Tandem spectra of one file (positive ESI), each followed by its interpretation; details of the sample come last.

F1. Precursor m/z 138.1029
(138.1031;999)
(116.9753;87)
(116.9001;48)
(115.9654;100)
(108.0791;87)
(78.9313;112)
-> Ion C7H12N3+, likely [M+H]+ of C7H11N3; structure open. Elutes at 13.5 min.

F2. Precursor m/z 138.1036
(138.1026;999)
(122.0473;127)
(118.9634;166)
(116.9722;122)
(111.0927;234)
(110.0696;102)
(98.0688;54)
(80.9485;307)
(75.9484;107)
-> Best ion formula, uncertain: C7H12N3+. A better scan would help confirm this. Elutes at 13.6 min.

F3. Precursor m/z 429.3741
(429.3752;999) (C29H49O2+ precursor)
(411.3649;36)
(402.3446;36)
(401.3306;29)
(317.2440;33)
(205.1263;61)
(201.1279;44) (C14H17O+)
(191.1049;116)
(177.0952;42)
(175.1137;41)
(166.0940;49)
(165.0913;519) (C10H13O2+)
(163.1113;150) (C11H15O+)
(149.0974;97)
(137.0973;48)
(135.0842;38)
(85.1002;42) (C6H13+)
(81.0707;29) (C6H9+)
-> Ion formula C29H49O2+; adduct and structure open. Class: Prenol lipids. A better scan would help confirm this. Confidence 0.94. Elutes at 13.4 min.
Possible structures for C29H48O2 [M+H]+ (probability): C=C(C)CCCC(C)CCCC(C)CCCC1(C)CCc2c(C)c(O)c(C)c(C)c2O1 (0.30); C=C(C)C(CCC(C)CCCC(C)C)CCC1(C)CCc2c(C)c(O)c(C)c(C)c2O1 (0.03); something else (0.67)

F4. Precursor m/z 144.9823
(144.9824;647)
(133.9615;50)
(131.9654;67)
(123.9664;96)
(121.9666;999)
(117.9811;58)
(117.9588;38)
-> Reads as inorganic or metal-containing ion. Confidence 0.80. Elutes at 13.4 min.

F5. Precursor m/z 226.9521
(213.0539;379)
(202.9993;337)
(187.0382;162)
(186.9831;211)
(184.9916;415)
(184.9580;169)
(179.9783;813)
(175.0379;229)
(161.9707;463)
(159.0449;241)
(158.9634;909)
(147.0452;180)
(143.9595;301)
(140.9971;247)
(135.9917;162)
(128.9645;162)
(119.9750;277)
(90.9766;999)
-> Reads as inorganic or metal-containing ion. A better scan would help confirm this. Confidence 0.78. Elutes at 13.6 min.

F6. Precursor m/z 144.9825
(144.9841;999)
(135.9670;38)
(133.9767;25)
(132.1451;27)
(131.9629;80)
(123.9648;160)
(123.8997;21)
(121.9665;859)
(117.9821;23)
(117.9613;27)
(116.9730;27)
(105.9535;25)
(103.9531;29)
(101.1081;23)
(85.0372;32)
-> Reads as inorganic or metal-containing ion. Confidence 0.80. Elutes at 13.4 min.

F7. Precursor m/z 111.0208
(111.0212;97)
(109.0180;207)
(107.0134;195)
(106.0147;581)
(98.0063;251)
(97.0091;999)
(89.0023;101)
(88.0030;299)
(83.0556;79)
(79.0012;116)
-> Best ion formula, uncertain: C2H8O3P+. A better scan would help confirm this. Some main peaks are unassigned, so the spectrum may be mixed. Elutes at 13.6 min.

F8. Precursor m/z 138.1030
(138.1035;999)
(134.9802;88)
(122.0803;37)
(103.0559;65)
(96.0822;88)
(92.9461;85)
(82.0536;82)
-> Best ion formula, uncertain: C7H12N3+. A better scan would help confirm this. Elutes at 13.6 min.

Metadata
Sample origin: Citrus sinensis
Acquired on: maXis 4G
Preparation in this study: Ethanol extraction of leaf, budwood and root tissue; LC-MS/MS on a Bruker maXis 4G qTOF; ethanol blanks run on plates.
Sample: extract: ethanol; strain: Hamlin scion; genotype: rootstock Swingle; disease rating: 1; material: Leaf; setting: orchard grove
Dataset: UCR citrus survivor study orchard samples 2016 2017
